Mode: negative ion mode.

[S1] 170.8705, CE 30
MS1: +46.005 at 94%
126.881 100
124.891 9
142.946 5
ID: Likely inorganic or metal-containing ion. Estimated probability 0.80. RT 146 s.

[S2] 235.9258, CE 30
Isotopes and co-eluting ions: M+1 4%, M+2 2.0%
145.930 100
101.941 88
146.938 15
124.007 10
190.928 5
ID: Likely inorganic or metal-containing ion. Estimated probability 0.80. RT 145 s.

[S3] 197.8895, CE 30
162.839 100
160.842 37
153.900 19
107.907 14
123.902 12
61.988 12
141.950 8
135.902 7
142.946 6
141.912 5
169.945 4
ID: Likely inorganic or metal-containing ion. Estimated probability 0.80. The spectrum may be mixed. RT 146 s.

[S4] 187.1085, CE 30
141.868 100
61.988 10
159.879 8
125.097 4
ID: Composition C8H15N2O3-; not identified further. Much of the strong signal is not assigned to this ion. The spectrum may be mixed. RT 145 s.

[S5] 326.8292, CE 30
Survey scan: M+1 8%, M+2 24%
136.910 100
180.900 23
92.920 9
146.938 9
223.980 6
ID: Likely inorganic or metal-containing ion. Estimated probability 0.80. RT 144 s.

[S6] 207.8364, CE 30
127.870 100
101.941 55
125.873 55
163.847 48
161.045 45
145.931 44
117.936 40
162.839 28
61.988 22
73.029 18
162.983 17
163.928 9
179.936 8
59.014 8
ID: Likely inorganic or metal-containing ion. Estimated probability 0.80. The spectrum may be mixed. RT 144 s.

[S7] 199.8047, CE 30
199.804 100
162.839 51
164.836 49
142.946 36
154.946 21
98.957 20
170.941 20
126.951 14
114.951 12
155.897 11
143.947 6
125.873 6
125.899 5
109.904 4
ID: Likely inorganic or metal-containing ion. Estimated probability 0.80. RT 144 s.

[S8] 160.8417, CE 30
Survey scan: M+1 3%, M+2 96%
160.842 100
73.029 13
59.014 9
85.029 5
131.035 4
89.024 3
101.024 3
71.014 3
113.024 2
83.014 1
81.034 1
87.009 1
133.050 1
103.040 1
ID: No annotation. RT 146 s.

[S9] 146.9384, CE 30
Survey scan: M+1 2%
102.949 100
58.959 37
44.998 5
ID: Likely iron adduct ion: FeC2H3O4-. Estimated probability 0.97. RT 146 s.

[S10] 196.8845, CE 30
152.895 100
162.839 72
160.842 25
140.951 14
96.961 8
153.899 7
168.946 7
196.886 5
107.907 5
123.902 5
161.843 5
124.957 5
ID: Likely inorganic or metal-containing ion. Estimated probability 0.80. The spectrum may be mixed. RT 144 s.

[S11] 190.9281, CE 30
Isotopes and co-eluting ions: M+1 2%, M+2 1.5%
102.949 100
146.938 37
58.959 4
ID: Likely inorganic or metal-containing ion. Estimated probability 0.80. RT 144 s.

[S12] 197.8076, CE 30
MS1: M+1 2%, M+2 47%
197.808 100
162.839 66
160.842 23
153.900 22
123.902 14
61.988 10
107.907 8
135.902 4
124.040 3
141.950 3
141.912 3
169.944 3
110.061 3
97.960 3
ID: Likely inorganic or metal-containing ion. A better scan would help confirm this. Estimated probability 0.78. RT 145 s.

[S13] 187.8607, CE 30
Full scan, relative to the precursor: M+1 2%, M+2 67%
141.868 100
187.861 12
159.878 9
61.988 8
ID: Likely inorganic or metal-containing ion. Estimated probability 0.80. RT 145 s.

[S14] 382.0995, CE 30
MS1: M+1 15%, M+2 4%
206.068 100 C8H8N5O2-
207.072 97
115.003 54 C4H3O4-
134.047 45 C5H4N5-
267.091 20
135.051 20
285.039 14 C13H7N3O5-•
251.058 11 C13H7N4O2-
250.058 10 C9H8N5O4-
189.197 9
116.007 8
100.135 7
ID: [M-H]- of C14H17N5O8; best candidate, uncertain: S-N6-succinyladenosine, O=C(O)CC(Nc1ncnc2c1ncn2C1OC(CO)C(O)C1O)C(=O)O. Likely class: Purine nucleosides. Estimated probability 0.52. RT 145 s.
Possible structures for C14H17N5O8 [M-H]- (probability): 0.52 S-N6-succinyladenosine, O=C(O)CC(Nc1ncnc2c1ncn2C1OC(CO)C(O)C1O)C(=O)O; 0.48 something else

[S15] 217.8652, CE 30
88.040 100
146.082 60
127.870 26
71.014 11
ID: Unknown. The spectrum may be mixed. RT 144 s.

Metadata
Sample origin: Mus musculus
Acquired on: Thermo Orbitrap Exploris 120
Time: 8 weeks
Strain: C57BL/6J
Treatment: saline control (gavage)
Extract: 80% methanol-water
Material: ileal contents
Dose: 0 mg/kg
Title: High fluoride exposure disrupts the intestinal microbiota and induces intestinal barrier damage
